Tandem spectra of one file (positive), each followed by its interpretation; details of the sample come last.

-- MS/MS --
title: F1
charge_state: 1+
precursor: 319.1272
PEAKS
	mz:81.0706 int:0.022 [C6H9+]
	mz:84.0815 int:0.265 [C5H10N+]
	mz:86.0972 int:0.129 [C5H12N+]
	mz:95.0862 int:0.034 [C7H11+]
	mz:112.0762 int:0.086 [C6H10NO+]
	mz:116.0712 int:0.020 [C5H10NO2+]
	mz:121.0651 int:0.029 [C8H9O+]
	mz:128.0711 int:0.020 [C6H10NO2+]
	mz:130.0865 int:0.021 [C6H12NO2+]
	mz:174.0915 int:0.056 [C11H12NO+]
	mz:188.0704 int:0.024 [C11H10NO2+]
	mz:190.1593 int:0.025
	mz:202.0504 int:0.025 [C11H8NO3+]
	mz:231.1108 int:0.223 [C11H16N2NaO2+ (loss of C3H4O3)]
	mz:232.0947 int:0.059 [C11H15NNaO3+ (loss of C3H5NO2)]
	mz:273.1235 int:0.051
	mz:283.1442 int:0.024
	mz:284.1572 int:0.025
	mz:301.1180 int:0.081 [C14H18N2NaO4+ (loss of H2O)]
	mz:301.1545 int:0.040
	mz:301.1894 int:0.040
	mz:319.1268 int:1.000 [C14H20N2NaO5+ precursor]
Assignment: Tentative composition C14H20N2NaO5+. This ion alone may not settle the call. Confidence 0.73. Retention time: 230 s.

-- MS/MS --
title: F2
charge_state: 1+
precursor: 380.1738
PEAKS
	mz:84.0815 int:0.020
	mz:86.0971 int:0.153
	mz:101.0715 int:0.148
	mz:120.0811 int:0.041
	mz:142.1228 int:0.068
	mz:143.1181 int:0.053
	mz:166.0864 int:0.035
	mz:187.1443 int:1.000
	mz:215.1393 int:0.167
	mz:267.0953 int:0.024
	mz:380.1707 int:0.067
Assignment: Candidate ion formulas, none certain: C19H27ClN3O3+ 0.25. Fragments with one fitting formula: 142.1228 C8H16NO+, 101.0715 C4H9N2O+, 86.0971 C5H12N+. Retention time: 235 s.

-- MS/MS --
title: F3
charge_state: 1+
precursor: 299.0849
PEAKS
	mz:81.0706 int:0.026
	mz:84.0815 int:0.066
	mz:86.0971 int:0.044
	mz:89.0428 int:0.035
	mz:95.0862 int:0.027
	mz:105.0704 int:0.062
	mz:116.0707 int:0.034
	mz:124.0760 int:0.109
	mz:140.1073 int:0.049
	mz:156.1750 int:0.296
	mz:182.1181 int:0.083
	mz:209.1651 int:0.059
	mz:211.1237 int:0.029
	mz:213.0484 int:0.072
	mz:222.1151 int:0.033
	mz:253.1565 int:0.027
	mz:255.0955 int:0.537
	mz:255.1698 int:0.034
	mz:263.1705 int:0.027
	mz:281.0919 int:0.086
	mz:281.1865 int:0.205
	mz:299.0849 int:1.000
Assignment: Losses from the precursor: CO2 to 255.0955. Fragments with one fitting formula: 116.0707 C5H10NO2+, 105.0704 C8H9+, 95.0862 C7H11+, 86.0971 C5H12N+, 84.0815 C5H10N+. Retention time: 236 s.

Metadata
Species: Mus musculus
Acquired on: Q Exactive
Study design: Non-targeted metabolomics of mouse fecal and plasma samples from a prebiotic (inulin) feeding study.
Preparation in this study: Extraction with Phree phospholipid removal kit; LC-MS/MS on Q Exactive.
Sample metadata: treatment: inulin prebiotic; material: feces; extract: Phree phospholipid removal kit
Dataset: Plasma and Fecal Samples
